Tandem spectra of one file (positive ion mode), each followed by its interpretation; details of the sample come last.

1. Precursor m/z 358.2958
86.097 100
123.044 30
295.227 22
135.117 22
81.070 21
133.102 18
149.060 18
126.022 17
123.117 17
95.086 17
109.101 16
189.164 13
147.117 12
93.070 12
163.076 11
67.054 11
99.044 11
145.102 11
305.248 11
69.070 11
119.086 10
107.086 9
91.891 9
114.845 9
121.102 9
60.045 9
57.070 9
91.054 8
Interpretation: The ion is C20H40NO4+. Likely class: Carboxylic acids and derivatives. A better scan would help confirm this. Estimated probability 0.96. RT 5.1 min.
Annotated peaks: m/z 57.070 C4H9+; m/z 60.045 C2H6NO+; m/z 67.054 C5H7+; m/z 69.070 C5H9+; m/z 81.070 C6H9+; m/z 86.097 C5H12N+; m/z 91.054 C7H7+; m/z 93.070 C7H9+; m/z 95.086 C7H11+; m/z 99.044 C5H7O2+; m/z 107.086 C8H11+; m/z 109.101 C8H13+; m/z 119.086 C9H11+; m/z 121.102 C9H13+; m/z 123.044 C7H7O2+; m/z 123.117 C9H15+; m/z 133.102 C10H13+; m/z 135.117 C10H15+; m/z 145.102 C11H13+; m/z 147.117 C11H15+; m/z 149.060 C9H9O2+; m/z 163.076 C10H11O2+; m/z 189.164 C14H21+; m/z 295.227 C18H31O3+ loss of C2H9NO; m/z 305.248 C20H33O2+ loss of 2 H2O + NH3

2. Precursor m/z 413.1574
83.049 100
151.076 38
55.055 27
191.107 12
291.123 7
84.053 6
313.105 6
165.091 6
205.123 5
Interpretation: Ion formula probably C21H26NaO7+. Estimated probability 0.73. RT 5.8 min.
Annotated peaks: m/z 55.055 C4H7+; m/z 83.049 C5H7O+; m/z 151.076 C9H11O2+; m/z 165.091 C10H13O2+; m/z 191.107 C12H15O2+; m/z 205.123 C13H17O2+; m/z 291.123 C16H19O5+; m/z 313.105 C16H18NaO5+

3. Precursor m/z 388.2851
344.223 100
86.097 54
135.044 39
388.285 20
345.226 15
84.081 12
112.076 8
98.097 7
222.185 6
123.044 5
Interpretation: Likely formula C24H37NO3 ([M+H]+, ion C24H38NO3+). Likely class: Benzodioxoles. Estimated probability 0.85. RT 5.7 min.
Annotated peaks: m/z 84.081 C5H10N+; m/z 86.097 C5H12N+; m/z 98.097 C6H12N+; m/z 112.076 C6H10NO+; m/z 123.044 C7H7O2+; m/z 135.044 C8H7O2+; m/z 222.185 C14H24NO+; m/z 344.223 C21H30NO3+ loss of C3H8; m/z 388.285 precursor
Ranked candidates for C24H37NO3 [M+H]+: O=C(CCCCCCCCCCCc1ccc2c(c1)OCO2)N1CCCCC1 (in silico) (18%); not listed (82%)

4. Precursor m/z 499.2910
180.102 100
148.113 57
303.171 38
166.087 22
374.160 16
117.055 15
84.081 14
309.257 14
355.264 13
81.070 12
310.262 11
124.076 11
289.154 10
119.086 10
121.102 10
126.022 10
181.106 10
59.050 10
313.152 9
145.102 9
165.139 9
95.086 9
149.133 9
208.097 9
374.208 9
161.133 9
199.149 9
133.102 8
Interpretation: Small ions: 166.087 C9H12NO2+, 165.139 C10H17N2+, 161.133 C12H17+, 149.133 C11H17+, 148.113 C10H14N+, 145.102 C11H13+, 133.102 C10H13+, 124.076 C7H10NO+, 121.102 C9H13+, 119.086 C9H11+, 117.055 C5H9O3+, 95.086 C7H11+, 84.081 C5H10N+, 81.070 C6H9+, 59.050 C3H7O+. No confident formula. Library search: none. RT 3.8 min.

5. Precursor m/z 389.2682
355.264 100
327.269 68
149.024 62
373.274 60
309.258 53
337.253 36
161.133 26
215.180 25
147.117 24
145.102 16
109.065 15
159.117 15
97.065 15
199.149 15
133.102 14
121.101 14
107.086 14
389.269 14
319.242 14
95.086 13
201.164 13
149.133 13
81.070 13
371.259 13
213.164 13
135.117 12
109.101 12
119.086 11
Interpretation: The ion is C24H37O4+. Likely class: Steroids and steroid derivatives. Estimated probability 1.00. RT 4.5 min.
Annotated peaks: m/z 81.070 C6H9+; m/z 95.086 C7H11+; m/z 97.065 C6H9O+; m/z 107.086 C8H11+; m/z 109.065 C7H9O+; m/z 109.101 C8H13+; m/z 119.086 C9H11+; m/z 121.101 C9H13+; m/z 133.102 C10H13+; m/z 135.117 C10H15+; m/z 145.102 C11H13+; m/z 147.117 C11H15+; m/z 149.024 C8H5O3+; m/z 149.133 C11H17+; m/z 159.117 C12H15+; m/z 161.133 C12H17+; m/z 199.149 C15H19+; m/z 201.164 C15H21+; m/z 213.164 C16H21+; m/z 215.180 C16H23+; m/z 309.258 C23H33+ loss of CH4O4; m/z 327.269 C23H35O+ loss of CH2O3; m/z 371.259 C24H35O3+ loss of H2O; m/z 389.269 precursor

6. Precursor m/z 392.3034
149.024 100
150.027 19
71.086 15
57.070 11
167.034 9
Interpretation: Small ions: 71.086 C5H11+, 57.070 C4H9+. No confident formula. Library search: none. RT 3.8 min.

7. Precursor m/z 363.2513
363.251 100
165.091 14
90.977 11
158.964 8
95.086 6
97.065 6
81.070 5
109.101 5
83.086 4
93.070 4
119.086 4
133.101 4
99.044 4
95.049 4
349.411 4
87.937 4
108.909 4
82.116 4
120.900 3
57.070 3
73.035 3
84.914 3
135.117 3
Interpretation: Small ions: 135.117 C10H15+, 133.101 C10H13+, 119.086 C9H11+, 109.101 C8H13+, 99.044 C5H7O2+, 97.065 C6H9O+, 95.086 C7H11+, 95.049 C6H7O+, 93.070 C7H9+, 83.086 C6H11+, 81.070 C6H9+, 57.070 C4H9+. No confident formula. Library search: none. RT 5.1 min.

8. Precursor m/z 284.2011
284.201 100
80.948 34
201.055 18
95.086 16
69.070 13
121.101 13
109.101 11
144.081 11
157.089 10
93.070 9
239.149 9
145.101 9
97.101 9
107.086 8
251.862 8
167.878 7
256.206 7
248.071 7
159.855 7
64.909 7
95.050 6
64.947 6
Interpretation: Ion formula probably C19H26NO+. Estimated probability 0.75. RT 5.4 min.
Annotated peaks: m/z 69.070 C5H9+; m/z 93.070 C7H9+; m/z 95.050 C6H7O+; m/z 95.086 C7H11+; m/z 97.101 C7H13+; m/z 107.086 C8H11+; m/z 109.101 C8H13+; m/z 121.101 C9H13+; m/z 144.081 C10H10N+; m/z 145.101 C11H13+; m/z 157.089 C11H11N+•; m/z 256.206 C18H26N+ loss of CO; m/z 284.201 precursor

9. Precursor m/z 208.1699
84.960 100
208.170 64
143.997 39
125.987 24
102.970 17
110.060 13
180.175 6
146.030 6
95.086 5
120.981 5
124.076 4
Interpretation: The ion is C13H22NO+. This ion alone may not settle the call. Some main peaks are unassigned, so the spectrum may be mixed. RT 4.0 min.

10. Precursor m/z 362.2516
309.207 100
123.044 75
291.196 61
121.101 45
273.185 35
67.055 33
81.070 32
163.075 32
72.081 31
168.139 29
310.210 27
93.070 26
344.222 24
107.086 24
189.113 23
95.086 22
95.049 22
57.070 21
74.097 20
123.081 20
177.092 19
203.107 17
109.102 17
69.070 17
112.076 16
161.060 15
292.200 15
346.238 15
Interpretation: Small ions: 168.139 C10H18NO+, 123.081 C8H11O+, 123.044 C7H7O2+, 121.101 C9H13+, 112.076 C6H10NO+, 109.102 C8H13+, 107.086 C8H11+, 95.086 C7H11+, 95.049 C6H7O+, 93.070 C7H9+, 81.070 C6H9+, 74.097 C4H12N+, 72.081 C4H10N+, 69.070 C5H9+, 67.055 C5H7+, 57.070 C4H9+. No confident formula. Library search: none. RT 4.0 min.

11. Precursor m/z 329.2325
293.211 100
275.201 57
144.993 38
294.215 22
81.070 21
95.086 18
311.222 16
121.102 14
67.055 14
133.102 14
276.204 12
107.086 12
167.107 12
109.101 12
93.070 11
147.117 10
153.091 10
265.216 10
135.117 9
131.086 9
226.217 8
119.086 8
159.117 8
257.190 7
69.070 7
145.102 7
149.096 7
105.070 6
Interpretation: Likely formula C18H32O5 ([M+H]+, ion C18H33O5+). Likely class: Fatty Acyls. Estimated probability 0.71. RT 3.7 min.
Annotated peaks: m/z 67.055 C5H7+; m/z 69.070 C5H9+; m/z 81.070 C6H9+; m/z 93.070 C7H9+; m/z 95.086 C7H11+; m/z 105.070 C8H9+; m/z 107.086 C8H11+; m/z 109.101 C8H13+; m/z 119.086 C9H11+; m/z 121.102 C9H13+; m/z 131.086 C10H11+; m/z 133.102 C10H13+; m/z 135.117 C10H15+; m/z 145.102 C11H13+; m/z 147.117 C11H15+; m/z 149.096 C10H13O+; m/z 153.091 C9H13O2+; m/z 159.117 C12H15+; m/z 167.107 C10H15O2+; m/z 257.190 C18H25O+ loss of H8O4; m/z 265.216 C17H29O2+ loss of CH2O2 + H2O; m/z 275.201 C18H27O2+ loss of 3 H2O; m/z 293.211 C18H29O3+ loss of 2 H2O; m/z 311.222 C18H31O4+ loss of H2O

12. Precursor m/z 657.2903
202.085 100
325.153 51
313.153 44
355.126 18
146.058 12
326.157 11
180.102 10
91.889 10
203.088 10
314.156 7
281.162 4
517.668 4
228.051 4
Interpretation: Likely formula C34H42N4O8 ([M+Na]+, ion C34H42N4NaO8+). Likely class: Tetrapyrroles and derivatives. This ion alone may not settle the call. Estimated probability 0.81. RT 4.2 min.
Annotated peaks: m/z 146.058 C7H9NNaO+; m/z 180.102 C10H14NO2+; m/z 202.085 C10H13NNaO2+; m/z 228.051 C9H10NO6+; m/z 313.153 C16H22N2NaO3+; m/z 325.153 C17H22N2NaO3+

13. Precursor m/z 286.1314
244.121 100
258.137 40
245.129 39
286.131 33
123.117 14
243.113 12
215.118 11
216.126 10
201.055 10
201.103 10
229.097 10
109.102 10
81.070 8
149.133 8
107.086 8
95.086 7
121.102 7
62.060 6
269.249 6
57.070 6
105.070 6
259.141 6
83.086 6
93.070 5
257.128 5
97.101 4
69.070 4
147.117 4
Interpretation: Ion formula probably C14H16N5O2+. RT 5.8 min.

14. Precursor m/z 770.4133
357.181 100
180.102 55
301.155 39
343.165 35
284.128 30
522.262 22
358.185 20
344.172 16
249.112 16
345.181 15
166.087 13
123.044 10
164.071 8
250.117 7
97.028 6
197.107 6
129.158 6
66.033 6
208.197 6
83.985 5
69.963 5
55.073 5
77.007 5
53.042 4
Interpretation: Small ions: 123.044 C7H7O2+, 97.028 C5H5O2+. No confident formula. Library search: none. RT 3.7 min.

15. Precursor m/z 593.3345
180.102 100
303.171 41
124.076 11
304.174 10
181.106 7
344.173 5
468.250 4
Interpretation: [M+H]+ of C33H44N4O6; best candidate, uncertain: Urobilinogen, CCC1=C(C)C(Cc2[nH]c(Cc3[nH]c(CC4NC(=O)C(C)=C4CC)c(C)c3CCC(=O)O)c(CCC(=O)O)c2C)NC1=O. Likely class: Tetrapyrroles and derivatives. Estimated probability 0.63. RT 5.4 min.
Annotated peaks: m/z 124.076 C7H10NO+; m/z 180.102 C10H14NO2+; m/z 303.171 C17H23N2O3+; m/z 468.250 C26H34N3O5+
Ranked candidates for C33H44N4O6 [M+H]+: Urobilinogen, CCC1=C(C)C(Cc2[nH]c(Cc3[nH]c(CC4NC(=O)C(C)=C4CC)c(C)c3CCC(=O)O)c(CCC(=O)O)c2C)NC1=O (63%); CCC1=C(C)C(Cc2[nH]c(Cc3[nH]c(CC4NC(=O)C(CC)=C4C)c(C)c3CCC(=O)O)c(CCC(=O)O)c2C)NC1=O (6%); not listed (31%)

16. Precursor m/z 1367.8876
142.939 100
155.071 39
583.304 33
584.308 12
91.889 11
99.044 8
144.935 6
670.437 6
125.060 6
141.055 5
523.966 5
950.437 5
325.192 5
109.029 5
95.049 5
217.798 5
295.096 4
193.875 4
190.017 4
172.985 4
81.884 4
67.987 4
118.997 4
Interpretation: Small ions: 155.071 C8H11O3+, 141.055 C7H9O3+, 125.060 C7H9O2+, 99.044 C5H7O2+. No confident formula. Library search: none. RT 5.0 min.

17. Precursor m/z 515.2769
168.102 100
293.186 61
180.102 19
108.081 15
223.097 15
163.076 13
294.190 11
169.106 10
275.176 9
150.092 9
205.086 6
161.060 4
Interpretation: Small ions: 150.092 C9H12NO+, 108.081 C7H10N+. No confident formula. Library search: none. RT 3.7 min.

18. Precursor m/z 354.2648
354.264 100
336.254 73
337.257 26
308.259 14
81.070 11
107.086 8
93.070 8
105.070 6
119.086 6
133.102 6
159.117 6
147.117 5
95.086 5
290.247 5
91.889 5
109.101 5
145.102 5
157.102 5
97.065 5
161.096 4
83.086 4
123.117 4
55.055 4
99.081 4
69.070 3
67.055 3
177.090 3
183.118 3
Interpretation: Ion formula probably C20H36NO4+. Estimated probability 0.87. RT 4.0 min.
Annotated peaks: m/z 55.055 C4H7+; m/z 67.055 C5H7+; m/z 69.070 C5H9+; m/z 81.070 C6H9+; m/z 83.086 C6H11+; m/z 93.070 C7H9+; m/z 95.086 C7H11+; m/z 97.065 C6H9O+; m/z 99.081 C6H11O+; m/z 105.070 C8H9+; m/z 107.086 C8H11+; m/z 109.101 C8H13+; m/z 119.086 C9H11+; m/z 123.117 C9H15+; m/z 133.102 C10H13+; m/z 145.102 C11H13+; m/z 147.117 C11H15+; m/z 157.102 C12H13+; m/z 159.117 C12H15+; m/z 161.096 C11H13O+; m/z 183.118 C14H15+; m/z 308.259 C19H34NO2+ loss of CH2O2; m/z 336.254 C20H34NO3+ loss of H2O; m/z 354.264 precursor

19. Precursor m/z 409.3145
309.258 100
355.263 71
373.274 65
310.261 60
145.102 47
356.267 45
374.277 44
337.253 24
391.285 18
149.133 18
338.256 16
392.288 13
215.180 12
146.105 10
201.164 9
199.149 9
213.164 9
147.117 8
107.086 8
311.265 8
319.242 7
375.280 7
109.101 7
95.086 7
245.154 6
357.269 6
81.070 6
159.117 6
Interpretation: [M+NH4]+ of C24H38O4; a weak lead is 7alpha-hydroxy-3-oxo-5beta-cholan-24-oate, CC(CCC(=O)O)C1CCC2C3C(O)CC4CC(=O)CCC4(C)C3CCC12C or something close to it. Likely class: Steroids and steroid derivatives. What was isolated is the M+1 isotope of that ion. Estimated probability 0.64. RT 4.7 min.

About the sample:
Organism: Homo sapiens
Instrument: Q Exactive
Preparation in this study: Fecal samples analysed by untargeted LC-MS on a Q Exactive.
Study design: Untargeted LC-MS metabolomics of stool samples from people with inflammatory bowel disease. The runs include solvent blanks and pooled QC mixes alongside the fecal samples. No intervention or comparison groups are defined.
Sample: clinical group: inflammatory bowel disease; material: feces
Study: IBD Stool Samples Metabolomics
